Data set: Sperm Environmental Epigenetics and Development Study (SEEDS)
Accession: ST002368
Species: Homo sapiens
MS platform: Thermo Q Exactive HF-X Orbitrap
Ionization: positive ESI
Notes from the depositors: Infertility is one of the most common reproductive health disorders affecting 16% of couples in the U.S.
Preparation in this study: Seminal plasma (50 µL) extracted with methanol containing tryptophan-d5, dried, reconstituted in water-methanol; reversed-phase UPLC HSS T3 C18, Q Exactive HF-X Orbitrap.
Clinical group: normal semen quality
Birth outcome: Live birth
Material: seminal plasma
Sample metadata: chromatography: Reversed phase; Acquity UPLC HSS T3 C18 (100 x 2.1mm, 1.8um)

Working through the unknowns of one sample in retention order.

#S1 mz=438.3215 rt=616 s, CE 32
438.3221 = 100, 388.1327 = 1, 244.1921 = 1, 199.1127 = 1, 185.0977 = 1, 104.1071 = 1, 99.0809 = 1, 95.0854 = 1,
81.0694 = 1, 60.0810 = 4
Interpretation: Best ion formula, uncertain: C25H44NO5+.
Peak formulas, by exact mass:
- 60.0810 C3H10N+
- 81.0694 C6H9+
- 95.0854 C7H11+
- 99.0809 C6H11O+
- 104.1071 C5H14NO+
- 199.1127 C14H15O+
- 438.3221 C25H44NO5+ (precursor)

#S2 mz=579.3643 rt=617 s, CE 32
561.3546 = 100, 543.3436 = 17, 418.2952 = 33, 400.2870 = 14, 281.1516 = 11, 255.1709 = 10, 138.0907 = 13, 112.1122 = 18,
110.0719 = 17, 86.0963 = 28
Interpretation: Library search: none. No formula scored well. Neutral losses: H2O to 561.3546, 2 H2O to 543.3436. Low-mass fragments fit 112.1122 C7H14N+, 86.0963 C5H12N+. Often a marker: 86.0963 (leucine or isoleucine immonium); isomers are possible.

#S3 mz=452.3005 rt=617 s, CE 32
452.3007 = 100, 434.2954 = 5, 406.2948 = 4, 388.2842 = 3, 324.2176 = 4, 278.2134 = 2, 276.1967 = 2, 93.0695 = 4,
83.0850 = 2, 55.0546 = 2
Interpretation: Ion formula C25H42NO6+; adduct and structure open.
Peak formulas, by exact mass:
- 55.0546 C4H7+
- 83.0850 C6H11+
- 93.0695 C7H9+
- 276.1967 C17H26NO2+
- 324.2176 C18H30NO4+
- 388.2842 C24H38NO3+ (CH2O2 + H2O lost)
- 406.2948 C24H40NO4+ (CH2O2 lost)
- 452.3007 C25H42NO6+ (precursor)

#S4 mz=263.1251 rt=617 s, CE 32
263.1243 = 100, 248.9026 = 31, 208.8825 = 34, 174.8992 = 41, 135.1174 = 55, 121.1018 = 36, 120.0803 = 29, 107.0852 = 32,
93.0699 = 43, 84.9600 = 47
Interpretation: Reads as inorganic or metal-containing ion. A better scan would help confirm this. The spectrum may be mixed.

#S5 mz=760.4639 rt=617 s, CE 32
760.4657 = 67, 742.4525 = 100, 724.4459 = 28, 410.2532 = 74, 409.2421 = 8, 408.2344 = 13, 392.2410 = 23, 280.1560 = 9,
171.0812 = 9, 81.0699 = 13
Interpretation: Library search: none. No formula scored well. Neutral losses: H2O to 742.4525. Low-mass fragments fit 81.0699 C6H9+.

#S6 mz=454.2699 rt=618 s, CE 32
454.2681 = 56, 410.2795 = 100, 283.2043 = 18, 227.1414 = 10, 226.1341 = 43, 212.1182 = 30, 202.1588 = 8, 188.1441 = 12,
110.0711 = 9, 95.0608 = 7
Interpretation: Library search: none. Tentative formulas, best first: C26H36N3O4+ (89% of fragment height). If right, neutral C26H35N3O4, [M+H]+. Assuming C26H36N3O4+: fragment formulas: 410.2795 C25H36N3O2+, 226.1341 C14H16N3+, 212.1182 C13H14N3+, 202.1588 C14H20N+, 188.1441 C13H18N+, 110.0711 C5H8N3+, 95.0608 C5H7N2+. Neutral losses: CO2 to 410.2795.

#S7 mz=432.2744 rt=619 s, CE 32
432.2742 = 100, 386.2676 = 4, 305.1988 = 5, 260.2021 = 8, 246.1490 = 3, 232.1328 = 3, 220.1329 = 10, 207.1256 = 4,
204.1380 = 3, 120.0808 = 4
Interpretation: Best ion formula, uncertain: C25H38NO5+.
Peak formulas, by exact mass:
- 120.0808 C8H10N+
- 204.1380 C13H18NO+
- 207.1256 C12H17NO2+•
- 220.1329 C13H18NO2+
- 232.1328 C14H18NO2+
- 246.1490 C15H20NO2+
- 305.1988 C18H27NO3+•
- 432.2742 C25H38NO5+ (precursor)

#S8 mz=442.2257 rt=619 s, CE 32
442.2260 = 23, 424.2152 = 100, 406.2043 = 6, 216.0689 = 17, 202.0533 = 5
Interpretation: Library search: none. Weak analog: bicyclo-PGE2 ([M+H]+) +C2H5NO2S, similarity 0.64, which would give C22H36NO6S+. Tentative formulas, best first: C22H36NO6S+ (82% of fragment height). Assuming C22H36NO6S+: fragments: 424.2152 C22H34NO5S+, 406.2043 C22H32NO4S+, 216.0689 C9H14NO3S+, 202.0533 C8H12NO3S+. Neutral losses: H2O to 424.2152.

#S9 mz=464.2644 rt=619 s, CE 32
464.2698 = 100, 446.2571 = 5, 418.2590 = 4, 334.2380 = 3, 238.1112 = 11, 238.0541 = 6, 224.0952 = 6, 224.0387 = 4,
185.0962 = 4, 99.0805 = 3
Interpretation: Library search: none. No formula scored well. Neutral losses: CH2O2 to 418.2590. Low-mass fragments fit 99.0805 C6H11O+. The spectrum may be mixed.

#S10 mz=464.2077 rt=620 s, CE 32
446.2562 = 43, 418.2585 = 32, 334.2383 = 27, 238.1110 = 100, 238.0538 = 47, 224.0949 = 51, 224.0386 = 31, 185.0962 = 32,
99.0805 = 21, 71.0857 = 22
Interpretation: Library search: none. Tentative formulas, best first: C22H35NNaO6S+ (81% of fragment height). Low-mass fragments fit 99.0805 C6H11O+, 71.0857 C5H11+. The spectrum may be mixed.

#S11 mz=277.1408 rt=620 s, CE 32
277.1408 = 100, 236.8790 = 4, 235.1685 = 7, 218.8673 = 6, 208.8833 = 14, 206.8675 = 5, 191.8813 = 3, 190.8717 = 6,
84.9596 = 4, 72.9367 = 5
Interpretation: Reads as inorganic or metal-containing ion.

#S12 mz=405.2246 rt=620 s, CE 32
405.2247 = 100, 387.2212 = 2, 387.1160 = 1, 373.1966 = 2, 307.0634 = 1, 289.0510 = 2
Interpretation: Ion formula C21H34NaO6+; adduct and structure open. A better scan would help confirm this.

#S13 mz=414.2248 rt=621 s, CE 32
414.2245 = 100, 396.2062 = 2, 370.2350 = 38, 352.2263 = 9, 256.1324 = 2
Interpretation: Best ion formula, uncertain: C22H33NNaO5+.
Peak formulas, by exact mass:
- 256.1324 C16H18NO2+
- 370.2350 C21H33NNaO3+ (CO2 lost)
- 414.2245 C22H33NNaO5+ (precursor)

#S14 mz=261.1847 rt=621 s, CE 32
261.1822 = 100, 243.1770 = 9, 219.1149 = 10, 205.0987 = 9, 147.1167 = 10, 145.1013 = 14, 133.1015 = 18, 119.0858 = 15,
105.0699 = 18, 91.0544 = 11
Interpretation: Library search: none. Tentative formulas, best first: C17H25O2+ (76% of fragment height). Assuming C17H25O2+: fragments: 147.1167 C11H15+, 145.1013 C11H13+, 133.1015 C10H13+, 119.0858 C9H11+, 105.0699 C8H9+, 91.0544 C7H7+.

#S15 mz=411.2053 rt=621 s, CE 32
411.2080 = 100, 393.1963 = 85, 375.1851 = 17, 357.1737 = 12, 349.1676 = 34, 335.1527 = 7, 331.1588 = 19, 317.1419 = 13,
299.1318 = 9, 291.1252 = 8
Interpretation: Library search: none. No formula scored well. Neutral losses: 2 H2O to 375.1851, 3 H2O to 357.1737.

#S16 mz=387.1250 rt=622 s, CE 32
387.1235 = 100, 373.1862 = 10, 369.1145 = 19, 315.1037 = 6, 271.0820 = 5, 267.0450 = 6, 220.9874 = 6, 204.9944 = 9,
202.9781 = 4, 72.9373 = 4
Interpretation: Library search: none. No formula scored well. Neutral losses: H2O to 369.1145.

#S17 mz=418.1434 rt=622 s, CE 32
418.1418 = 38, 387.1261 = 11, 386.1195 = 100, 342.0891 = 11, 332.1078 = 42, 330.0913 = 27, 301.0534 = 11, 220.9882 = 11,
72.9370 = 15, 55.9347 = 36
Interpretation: Likely iron adduct ion: FeC18H33NO4Cl+.

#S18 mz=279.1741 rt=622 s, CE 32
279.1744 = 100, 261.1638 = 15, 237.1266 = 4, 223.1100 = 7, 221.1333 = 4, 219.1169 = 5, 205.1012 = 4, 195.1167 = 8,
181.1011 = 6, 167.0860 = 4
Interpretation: Tentatively the lipid FA 20:8 (C20H24O2, [M+H-H2O]+).
Peak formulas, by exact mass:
- 167.0860 C13H11+
- 181.1011 C14H13+ (C6H10O lost)
- 195.1167 C15H15+ (C5H8O lost)
- 205.1012 C16H13+ (C4H10O lost)
- 219.1169 C17H15+ (C3H8O lost)
- 221.1333 C17H17+ (C3H6O lost)
- 237.1266 C17H17O+ (C3H6 lost)
- 261.1638 C20H21+ (H2O lost)
- 279.1744 C20H23O+ (precursor)

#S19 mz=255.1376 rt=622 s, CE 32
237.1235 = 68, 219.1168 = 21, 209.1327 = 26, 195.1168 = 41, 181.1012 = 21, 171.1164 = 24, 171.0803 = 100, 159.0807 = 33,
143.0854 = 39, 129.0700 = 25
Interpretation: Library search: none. No formula scored well. Neutral losses: 2 H2O to 219.1168, CH2O2 to 209.1327, C2H4O2 to 195.1168. Low-mass fragments fit 171.1164 C13H15+, 143.0854 C11H11+, 129.0700 C10H9+.

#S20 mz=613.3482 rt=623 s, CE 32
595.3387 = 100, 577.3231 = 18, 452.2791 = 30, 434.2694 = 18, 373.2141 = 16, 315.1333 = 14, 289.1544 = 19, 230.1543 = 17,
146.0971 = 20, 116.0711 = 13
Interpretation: Best ion formula, uncertain: C34H49N2O8+.
Peak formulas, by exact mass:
- 116.0711 C5H10NO2+
- 146.0971 C10H12N+
- 230.1543 C15H20NO+
- 289.1544 C16H21N2O3+
- 315.1333 C17H19N2O4+
- 434.2694 C28H36NO3+
- 452.2791 C28H38NO4+
- 595.3387 C34H47N2O7+ (H2O lost)

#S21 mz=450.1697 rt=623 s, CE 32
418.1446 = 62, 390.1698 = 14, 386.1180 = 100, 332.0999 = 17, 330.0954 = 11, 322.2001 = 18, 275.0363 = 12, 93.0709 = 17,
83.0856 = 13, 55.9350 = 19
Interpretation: Likely iron adduct ion: FeC17H35N4O4Cl+.

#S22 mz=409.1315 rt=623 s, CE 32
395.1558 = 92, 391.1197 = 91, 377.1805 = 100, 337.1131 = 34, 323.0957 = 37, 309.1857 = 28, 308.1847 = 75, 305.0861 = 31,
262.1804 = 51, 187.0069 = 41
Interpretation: Likely calcium adduct ion: CaC14H29N2O7S+. The spectrum may be mixed.

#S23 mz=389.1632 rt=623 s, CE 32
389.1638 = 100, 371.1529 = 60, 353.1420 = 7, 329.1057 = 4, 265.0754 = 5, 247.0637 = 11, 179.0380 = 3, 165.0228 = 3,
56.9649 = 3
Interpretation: Reads as metal adduct ion.

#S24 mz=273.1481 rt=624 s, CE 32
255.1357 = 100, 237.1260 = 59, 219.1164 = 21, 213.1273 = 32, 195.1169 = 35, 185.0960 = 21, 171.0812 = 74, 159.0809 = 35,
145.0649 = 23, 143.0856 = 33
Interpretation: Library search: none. No formula scored well. Neutral losses: 3 H2O to 219.1164, C2H4O2 to 213.1273. Low-mass fragments fit 143.0856 C11H11+.

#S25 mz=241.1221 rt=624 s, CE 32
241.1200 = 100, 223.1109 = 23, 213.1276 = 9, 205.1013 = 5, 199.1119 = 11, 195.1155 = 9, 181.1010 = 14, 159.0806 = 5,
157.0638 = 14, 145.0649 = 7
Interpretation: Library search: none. No formula scored well. Neutral losses: H2O to 223.1109, CO to 213.1276, C2H2O to 199.1119, C2H4O2 to 181.1010.

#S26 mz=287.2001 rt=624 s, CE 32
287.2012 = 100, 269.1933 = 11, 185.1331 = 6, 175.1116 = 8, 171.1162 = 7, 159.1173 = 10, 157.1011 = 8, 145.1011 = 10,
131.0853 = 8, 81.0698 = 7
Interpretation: Ion formula C19H27O2+; adduct and structure open.
Peak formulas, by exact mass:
- 81.0698 C6H9+
- 131.0853 C10H11+
- 145.1011 C11H13+
- 157.1011 C12H13+
- 159.1173 C12H15+
- 171.1162 C13H15+
- 175.1116 C12H15O+
- 185.1331 C14H17+
- 287.2012 C19H27O2+ (precursor)

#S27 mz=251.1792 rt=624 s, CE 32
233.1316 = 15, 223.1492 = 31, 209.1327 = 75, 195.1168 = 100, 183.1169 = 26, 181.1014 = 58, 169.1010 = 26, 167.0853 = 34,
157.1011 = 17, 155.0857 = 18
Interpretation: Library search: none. Tentative formulas, best first: C19H23+ (76% of fragment height). Assuming C19H23+: fragments: 223.1492 C17H19+, 209.1327 C16H17+, 195.1168 C15H15+, 183.1169 C14H15+, 181.1014 C14H13+, 169.1010 C13H13+, 167.0853 C13H11+, 157.1011 C12H13+, 155.0857 C12H11+. Neutral losses: C2H4 to 223.1492, C3H6 to 209.1327, C4H8 to 195.1168, C5H8 to 183.1169.

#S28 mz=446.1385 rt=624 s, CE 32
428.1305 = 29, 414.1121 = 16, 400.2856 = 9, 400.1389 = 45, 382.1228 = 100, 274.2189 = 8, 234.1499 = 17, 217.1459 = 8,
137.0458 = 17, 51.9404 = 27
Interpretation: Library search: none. No formula scored well. Neutral losses: CH4O to 414.1121, CH2O2 + H2O to 382.1228. Low-mass fragments fit 137.0458 C5H5N4O+.

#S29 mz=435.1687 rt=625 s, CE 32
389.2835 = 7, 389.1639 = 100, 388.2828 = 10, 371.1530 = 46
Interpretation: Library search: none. No formula scored well. Neutral losses: CH2O2 to 389.1639, CH2O2 + H2O to 371.1530.

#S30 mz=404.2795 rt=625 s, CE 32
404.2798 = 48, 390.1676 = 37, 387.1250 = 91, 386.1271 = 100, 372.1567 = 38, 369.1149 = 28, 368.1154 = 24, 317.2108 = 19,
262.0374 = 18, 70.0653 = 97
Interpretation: Best ion formula, uncertain: C24H38NO4+. Another ion of the same compound would help confirm this. Much of the strong signal is not assigned to this ion. The spectrum may be mixed.

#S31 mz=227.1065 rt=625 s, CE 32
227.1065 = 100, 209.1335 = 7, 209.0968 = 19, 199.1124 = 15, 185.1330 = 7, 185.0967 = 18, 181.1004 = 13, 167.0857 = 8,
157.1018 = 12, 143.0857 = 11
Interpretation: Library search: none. No formula scored well. Neutral losses: H2O to 209.0968, CO to 199.1124, C2H2O to 185.0967, CH2O2 to 181.1004. Low-mass fragments fit 157.1018 C12H13+, 143.0857 C11H11+. The spectrum may be mixed.

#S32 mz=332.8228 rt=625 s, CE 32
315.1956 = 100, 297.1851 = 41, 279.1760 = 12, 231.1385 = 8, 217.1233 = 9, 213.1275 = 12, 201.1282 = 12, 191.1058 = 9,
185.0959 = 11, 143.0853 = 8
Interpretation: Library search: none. No formula scored well. The spectrum may be mixed.

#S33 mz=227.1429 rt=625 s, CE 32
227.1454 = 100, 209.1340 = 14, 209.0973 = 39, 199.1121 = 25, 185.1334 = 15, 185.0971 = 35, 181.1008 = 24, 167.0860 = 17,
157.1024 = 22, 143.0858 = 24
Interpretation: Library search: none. No formula scored well. Neutral losses: C2H4 to 199.1121, C2H2O to 185.1334, C3H6 to 185.0971, C2H6O to 181.1008. Low-mass fragments fit 167.0860 C13H11+, 143.0858 C11H11+. The spectrum may be mixed.

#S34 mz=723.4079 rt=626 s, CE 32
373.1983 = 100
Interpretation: Best ion formula, uncertain: C40H60NaO10+.
Peak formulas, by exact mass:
- 373.1983 C20H30NaO5+
